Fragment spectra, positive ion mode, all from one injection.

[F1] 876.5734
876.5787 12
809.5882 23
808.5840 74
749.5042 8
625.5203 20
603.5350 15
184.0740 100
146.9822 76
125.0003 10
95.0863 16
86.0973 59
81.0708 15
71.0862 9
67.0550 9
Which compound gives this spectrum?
Low-mass fragments fit 95.0863 C7H11+, 86.0973 C5H12N+, 81.0708 C6H9+, 71.0862 C5H11+, 67.0550 C5H7+. No confident formula. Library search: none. Elutes at 13.3 min.

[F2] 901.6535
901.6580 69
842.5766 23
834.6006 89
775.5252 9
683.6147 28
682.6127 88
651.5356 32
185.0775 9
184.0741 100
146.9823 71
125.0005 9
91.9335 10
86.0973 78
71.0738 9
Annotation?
Low-mass fragments fit 86.0973 C5H12N+. No confident formula. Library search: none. Elutes at 13.4 min.

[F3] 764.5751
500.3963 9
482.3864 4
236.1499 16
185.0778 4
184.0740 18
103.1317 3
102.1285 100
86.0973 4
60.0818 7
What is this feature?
Low-mass fragments fit 102.1285 C6H16N+, 60.0818 C3H10N+. No confident formula. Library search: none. Elutes at 13.4 min.

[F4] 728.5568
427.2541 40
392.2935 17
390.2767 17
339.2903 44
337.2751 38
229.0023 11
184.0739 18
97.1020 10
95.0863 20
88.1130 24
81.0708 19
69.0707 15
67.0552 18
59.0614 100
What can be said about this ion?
Ion formula C41H79NO7P+; adduct and structure open. Likely class: Glycerophospholipids. Estimated probability 1.00. Elutes at 13.4 min.

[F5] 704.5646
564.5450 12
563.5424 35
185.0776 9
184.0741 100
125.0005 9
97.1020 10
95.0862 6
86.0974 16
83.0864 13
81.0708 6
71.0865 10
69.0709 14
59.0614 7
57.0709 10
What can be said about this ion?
Best ion formula, uncertain: C39H79NO7P+. Estimated probability 0.79. Elutes at 13.4 min.

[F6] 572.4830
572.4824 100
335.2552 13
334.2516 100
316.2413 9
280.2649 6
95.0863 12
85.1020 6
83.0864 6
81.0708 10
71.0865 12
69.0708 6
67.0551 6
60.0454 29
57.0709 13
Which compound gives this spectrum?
Low-mass fragments fit 95.0863 C7H11+, 85.1020 C6H13+, 81.0708 C6H9+, 71.0865 C5H11+, 69.0708 C5H9+, 67.0551 C5H7+, 60.0454 C2H6NO+, 57.0709 C4H9+. No confident formula. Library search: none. Elutes at 13.4 min.

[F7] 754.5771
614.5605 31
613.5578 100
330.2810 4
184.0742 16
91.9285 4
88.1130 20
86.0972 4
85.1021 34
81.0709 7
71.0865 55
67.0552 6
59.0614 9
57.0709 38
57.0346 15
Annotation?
Precursor loses C2H8NO4P to 613.5578. Best ion formula, uncertain: C43H81NO7P+. Likely class: Glycerophospholipids. Estimated probability 0.88. Elutes at 13.4 min.

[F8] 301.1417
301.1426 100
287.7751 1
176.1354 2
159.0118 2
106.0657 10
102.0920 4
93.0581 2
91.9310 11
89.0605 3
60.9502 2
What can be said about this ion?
Low-mass fragments fit 106.0657 C7H8N+, 89.0605 C4H9O2+. Possible markers: 89.0605 (polyethylene glycol unit). No confident formula. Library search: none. Elutes at 13.4 min.

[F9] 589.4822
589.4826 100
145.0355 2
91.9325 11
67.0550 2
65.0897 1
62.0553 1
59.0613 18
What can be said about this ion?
Ion formula C35H66NaO5+; adduct and structure open. This ion alone may not settle the call. Elutes at 13.4 min.

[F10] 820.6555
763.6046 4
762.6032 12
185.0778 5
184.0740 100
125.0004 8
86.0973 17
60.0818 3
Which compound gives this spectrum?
Best ion formula, uncertain: C47H92NNaO6P+. This ion alone may not settle the call. Estimated probability 0.88. Elutes at 13.5 min.

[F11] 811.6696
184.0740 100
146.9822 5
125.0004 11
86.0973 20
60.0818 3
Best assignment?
Likely the lipid SM 42:3;O2 (C47H91N2O6P, [M+H]+). Estimated probability 0.78. Elutes at 13.5 min.

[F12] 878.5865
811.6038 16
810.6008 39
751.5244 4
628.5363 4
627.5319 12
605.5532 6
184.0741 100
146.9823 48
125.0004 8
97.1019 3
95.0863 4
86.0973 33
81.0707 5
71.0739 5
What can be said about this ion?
Best ion formula, uncertain: C47H86NNaO10P+. This ion alone may not settle the call. Estimated probability 0.76. Elutes at 13.5 min.

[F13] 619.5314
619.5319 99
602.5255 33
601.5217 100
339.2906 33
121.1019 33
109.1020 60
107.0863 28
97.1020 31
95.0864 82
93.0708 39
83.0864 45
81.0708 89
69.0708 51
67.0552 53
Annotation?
Precursor loses H2O to 601.5217. Best ion formula, uncertain: C39H71O5+. Elutes at 13.6 min.

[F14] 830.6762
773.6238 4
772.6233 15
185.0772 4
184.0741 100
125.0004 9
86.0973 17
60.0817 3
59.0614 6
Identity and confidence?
Low-mass fragments fit 86.0973 C5H12N+, 59.0614 C2H7N2+. No confident formula. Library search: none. Elutes at 13.6 min.

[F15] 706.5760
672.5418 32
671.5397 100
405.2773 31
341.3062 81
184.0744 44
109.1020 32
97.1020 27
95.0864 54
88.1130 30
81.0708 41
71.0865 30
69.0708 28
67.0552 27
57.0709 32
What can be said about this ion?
Precursor loses H2O + NH3 to 671.5397. Low-mass fragments fit 109.1020 C8H13+, 95.0864 C7H11+, 88.1130 C5H14N+, 81.0708 C6H9+, 71.0865 C5H11+, 69.0708 C5H9+, 67.0552 C5H7+, 57.0709 C4H9+. No confident formula. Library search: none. Elutes at 13.6 min.

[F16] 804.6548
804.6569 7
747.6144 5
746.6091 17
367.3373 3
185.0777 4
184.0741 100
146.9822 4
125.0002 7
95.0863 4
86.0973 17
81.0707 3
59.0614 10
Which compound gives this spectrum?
A weak lead: PC 37:0, C45H90NO8P, [M+H]+. A better scan would help confirm this. Estimated probability 0.61. Elutes at 13.6 min.

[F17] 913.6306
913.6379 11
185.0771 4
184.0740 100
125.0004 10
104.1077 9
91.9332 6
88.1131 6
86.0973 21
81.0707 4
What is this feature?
Low-mass fragments fit 104.1077 C5H14NO+, 88.1131 C5H14N+, 86.0973 C5H12N+. No confident formula. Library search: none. Elutes at 13.6 min.

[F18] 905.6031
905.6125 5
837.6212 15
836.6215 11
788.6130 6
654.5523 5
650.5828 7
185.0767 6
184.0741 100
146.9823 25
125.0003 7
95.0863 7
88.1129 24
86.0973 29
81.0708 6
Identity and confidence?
Low-mass fragments fit 95.0863 C7H11+, 88.1129 C5H14N+, 86.0973 C5H12N+, 81.0708 C6H9+. No confident formula. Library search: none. Elutes at 13.6 min.

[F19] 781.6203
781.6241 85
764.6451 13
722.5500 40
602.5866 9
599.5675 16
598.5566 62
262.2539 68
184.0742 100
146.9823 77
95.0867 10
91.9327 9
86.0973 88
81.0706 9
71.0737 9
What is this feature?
Precursor loses C3H9N to 722.5500. Best ion formula, uncertain: C43H87N2NaO6P+. Estimated probability 0.75. Elutes at 13.6 min.

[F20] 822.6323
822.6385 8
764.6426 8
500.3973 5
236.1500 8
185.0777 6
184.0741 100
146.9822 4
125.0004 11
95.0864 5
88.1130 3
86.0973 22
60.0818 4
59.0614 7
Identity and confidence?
Likely the lipid PC O-40:5 (C48H88NO7P, [M+H]+). Estimated probability 0.85. Elutes at 13.6 min.

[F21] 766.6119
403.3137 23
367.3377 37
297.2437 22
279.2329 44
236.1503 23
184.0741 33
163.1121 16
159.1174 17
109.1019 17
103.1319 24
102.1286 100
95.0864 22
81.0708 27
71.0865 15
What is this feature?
Low-mass fragments fit 159.1174 C12H15+, 109.1019 C8H13+, 102.1286 C6H16N+, 95.0864 C7H11+, 81.0708 C6H9+, 71.0865 C5H11+. No confident formula. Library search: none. Elutes at 13.6 min.

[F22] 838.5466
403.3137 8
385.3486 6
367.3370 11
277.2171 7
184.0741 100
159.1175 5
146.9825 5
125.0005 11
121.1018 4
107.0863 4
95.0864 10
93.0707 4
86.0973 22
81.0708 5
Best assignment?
Low-mass fragments fit 95.0864 C7H11+, 86.0973 C5H12N+, 81.0708 C6H9+. No confident formula. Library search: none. Elutes at 13.6 min.

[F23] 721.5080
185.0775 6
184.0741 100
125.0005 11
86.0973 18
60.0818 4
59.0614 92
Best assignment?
Best ion formula, uncertain: C44H70N2O4P+. This ion alone may not settle the call. Estimated probability 0.50. Elutes at 13.6 min.

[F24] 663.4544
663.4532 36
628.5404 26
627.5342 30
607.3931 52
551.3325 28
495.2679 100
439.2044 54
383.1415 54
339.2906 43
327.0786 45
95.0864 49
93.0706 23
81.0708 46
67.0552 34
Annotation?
Precursor loses C4H8 to 607.3931. [M+H]+ of C42H63O4P; a weak lead is Tris(2,4-di-tert-butylphenyl)phosphate, CC(C)(C)c1ccc(OP(=O)(Oc2ccc(C(C)(C)C)cc2C(C)(C)C)Oc2ccc(C(C)(C)C)cc2C(C)(C)C)c(C(C)(C)C)c1 or something close to it. Estimated probability 0.51. Elutes at 13.7 min.
Possible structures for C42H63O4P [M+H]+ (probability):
  Tris(2,4-di-tert-butylphenyl)phosphate, CC(C)(C)c1ccc(OP(=O)(Oc2ccc(C(C)(C)C)cc2C(C)(C)C)Oc2ccc(C(C)(C)C)cc2C(C)(C)C)c(C(C)(C)C)c1 (0.45)
  CC(C)(C)c1cc(OP(=O)(Oc2ccc(C(C)(C)C)cc2C(C)(C)C)Oc2ccc(C(C)(C)C)cc2C(C)(C)C)cc(C(C)(C)C)c1 (0.08)
  not listed (0.47)

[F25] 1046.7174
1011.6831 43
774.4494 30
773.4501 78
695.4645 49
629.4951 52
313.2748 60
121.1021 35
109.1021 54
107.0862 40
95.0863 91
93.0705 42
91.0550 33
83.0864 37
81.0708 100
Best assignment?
Precursor loses H2O + NH3 to 1011.6831. Low-mass fragments fit 121.1021 C9H13+, 109.1021 C8H13+, 107.0862 C8H11+, 95.0863 C7H11+, 93.0705 C7H9+, 91.0550 C7H7+, 83.0864 C6H11+, 81.0708 C6H9+. Possible markers: 91.0550 (benzyl or tropylium). No confident formula. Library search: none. Elutes at 13.7 min.

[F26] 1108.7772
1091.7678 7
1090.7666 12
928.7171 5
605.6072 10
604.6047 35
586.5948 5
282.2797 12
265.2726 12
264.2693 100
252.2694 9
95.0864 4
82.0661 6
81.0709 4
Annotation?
[M+H]+ of C58H109NO18; a weak lead is CCCCCCCCCCCCCC=CC(O)C(COC1OC(COC2OC(CO)C(OC3OC(CO)C(O)C(O)C3O)C(O)C2O)C(O)C(O)C1O)NC(=O)CCCCCCCCCCCCCCCCCCCCC or something close to it. Likely class: Sphingolipids. Estimated probability 0.53. Elutes at 13.7 min.
Possible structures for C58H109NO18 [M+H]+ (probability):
  CCCCCCCCCCCCCC=CC(O)C(COC1OC(CO)C(OC2OC(CO)C(OC3OC(CO)C(O)C(O)C3O)C(O)C2O)C(O)C1O)NC(=O)CCCCCCCCCCCCCCCCCCCCC (0.23)
  iGb3Cer d18:1/22:0, CCCCCCCCCCCCCC=CC(O)C(COC1OC(CO)C(OC2OC(CO)C(O)C(OC3OC(CO)C(O)C(O)C3O)C2O)C(O)C1O)NC(=O)CCCCCCCCCCCCCCCCCCCCC (0.11)
  CCCCCCCCCCCCCC=CC(O)C(COC1OC(COC2OC(CO)C(OC3OC(CO)C(O)C(O)C3O)C(O)C2O)C(O)C(O)C1O)NC(=O)CCCCCCCCCCCCCCCCCCCCC (0.04)
  not listed (0.62)

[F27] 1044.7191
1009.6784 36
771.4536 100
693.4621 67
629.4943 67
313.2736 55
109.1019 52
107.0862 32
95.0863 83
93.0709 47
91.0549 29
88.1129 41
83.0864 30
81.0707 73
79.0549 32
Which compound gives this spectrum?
Low-mass fragments fit 109.1019 C8H13+, 107.0862 C8H11+, 95.0863 C7H11+, 93.0709 C7H9+, 88.1129 C5H14N+, 83.0864 C6H11+, 81.0707 C6H9+, 79.0549 C6H7+. No confident formula. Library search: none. Elutes at 13.7 min.

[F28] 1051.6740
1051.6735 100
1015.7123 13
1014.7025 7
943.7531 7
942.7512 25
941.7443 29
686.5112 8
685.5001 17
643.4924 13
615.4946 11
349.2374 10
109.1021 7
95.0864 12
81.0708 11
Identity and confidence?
Low-mass fragments fit 109.1021 C8H13+, 95.0864 C7H11+, 81.0708 C6H9+. No confident formula. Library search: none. Elutes at 13.7 min.

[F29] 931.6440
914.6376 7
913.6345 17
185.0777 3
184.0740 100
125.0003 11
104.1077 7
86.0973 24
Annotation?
Precursor loses H2O to 913.6345. Low-mass fragments fit 104.1077 C5H14NO+, 86.0973 C5H12N+. No confident formula. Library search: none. Elutes at 13.7 min.

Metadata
Sample origin: Homo sapiens
Acquired on: Q-Exactive
Preparation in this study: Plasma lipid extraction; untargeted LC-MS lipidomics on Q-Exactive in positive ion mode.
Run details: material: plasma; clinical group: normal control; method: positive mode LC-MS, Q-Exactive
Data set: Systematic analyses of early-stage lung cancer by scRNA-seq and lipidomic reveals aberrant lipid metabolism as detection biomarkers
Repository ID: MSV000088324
